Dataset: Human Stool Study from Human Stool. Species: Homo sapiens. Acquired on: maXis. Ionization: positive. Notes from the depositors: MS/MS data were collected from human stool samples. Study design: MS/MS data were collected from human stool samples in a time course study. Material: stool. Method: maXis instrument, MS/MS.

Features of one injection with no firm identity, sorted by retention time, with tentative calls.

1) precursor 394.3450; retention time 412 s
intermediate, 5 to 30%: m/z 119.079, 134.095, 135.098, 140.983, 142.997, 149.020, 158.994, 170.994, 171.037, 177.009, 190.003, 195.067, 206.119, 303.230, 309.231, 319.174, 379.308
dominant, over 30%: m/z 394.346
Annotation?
Tentative composition C28H44N+. A better scan would help confirm this.

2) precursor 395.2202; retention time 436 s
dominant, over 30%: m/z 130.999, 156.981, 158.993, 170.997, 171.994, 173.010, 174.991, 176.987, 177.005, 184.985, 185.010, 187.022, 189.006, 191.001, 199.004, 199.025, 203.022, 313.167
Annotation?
Reads as metal adduct ion. A better scan would help confirm this. (p = 0.55)

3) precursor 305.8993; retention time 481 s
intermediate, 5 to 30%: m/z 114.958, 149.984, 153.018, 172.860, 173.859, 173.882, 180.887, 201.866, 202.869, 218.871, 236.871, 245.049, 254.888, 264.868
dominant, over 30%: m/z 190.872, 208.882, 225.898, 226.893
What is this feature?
Reads as inorganic or metal-containing ion. A better scan would help confirm this. (p = 0.72)

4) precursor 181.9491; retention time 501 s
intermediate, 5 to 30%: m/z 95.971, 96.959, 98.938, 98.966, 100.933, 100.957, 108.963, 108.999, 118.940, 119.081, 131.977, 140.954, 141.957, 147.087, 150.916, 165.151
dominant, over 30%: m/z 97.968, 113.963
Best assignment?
Reads as inorganic or metal-containing ion. A better scan would help confirm this. (p = 0.77)

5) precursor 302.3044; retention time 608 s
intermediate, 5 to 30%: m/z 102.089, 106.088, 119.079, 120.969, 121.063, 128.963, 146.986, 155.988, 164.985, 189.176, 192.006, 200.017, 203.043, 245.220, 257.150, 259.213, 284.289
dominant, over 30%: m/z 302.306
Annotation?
Tentative composition C18H40NO2+. Much of the strong signal is not assigned to this ion.

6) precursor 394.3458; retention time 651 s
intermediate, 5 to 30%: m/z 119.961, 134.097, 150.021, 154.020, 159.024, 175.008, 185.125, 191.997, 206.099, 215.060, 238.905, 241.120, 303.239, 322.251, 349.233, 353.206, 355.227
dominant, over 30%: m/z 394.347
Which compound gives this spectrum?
Tentative composition C28H44N+. The call may need more than this one scan.

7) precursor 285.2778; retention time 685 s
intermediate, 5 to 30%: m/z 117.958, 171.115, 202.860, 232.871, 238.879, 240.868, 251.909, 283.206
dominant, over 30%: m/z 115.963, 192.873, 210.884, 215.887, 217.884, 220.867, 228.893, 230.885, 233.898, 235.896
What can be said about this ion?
Reads as inorganic or metal-containing ion. A better scan would help confirm this. (p = 0.72)

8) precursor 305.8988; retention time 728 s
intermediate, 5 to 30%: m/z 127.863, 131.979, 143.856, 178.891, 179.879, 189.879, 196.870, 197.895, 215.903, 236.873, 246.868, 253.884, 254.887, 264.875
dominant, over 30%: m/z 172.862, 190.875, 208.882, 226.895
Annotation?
Reads as inorganic or metal-containing ion. A better scan would help confirm this. (p = 0.73)

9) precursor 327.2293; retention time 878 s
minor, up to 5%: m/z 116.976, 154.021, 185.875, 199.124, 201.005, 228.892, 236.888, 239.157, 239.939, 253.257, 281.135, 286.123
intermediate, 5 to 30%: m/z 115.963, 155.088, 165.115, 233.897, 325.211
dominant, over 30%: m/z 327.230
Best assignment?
Tentative composition C20H32NaO2+. Another ion of the same compound would help confirm this.

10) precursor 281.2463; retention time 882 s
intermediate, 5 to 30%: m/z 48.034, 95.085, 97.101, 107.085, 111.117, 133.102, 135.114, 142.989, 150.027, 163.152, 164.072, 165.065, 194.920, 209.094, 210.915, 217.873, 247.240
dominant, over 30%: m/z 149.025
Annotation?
Low-mass fragments fit 111.117 C8H15+, 97.101 C7H13+. No formula scored well. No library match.

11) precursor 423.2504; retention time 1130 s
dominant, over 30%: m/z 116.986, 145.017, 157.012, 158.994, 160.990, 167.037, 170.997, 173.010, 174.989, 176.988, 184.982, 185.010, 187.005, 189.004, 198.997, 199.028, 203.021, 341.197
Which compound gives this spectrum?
No formula scored well. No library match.
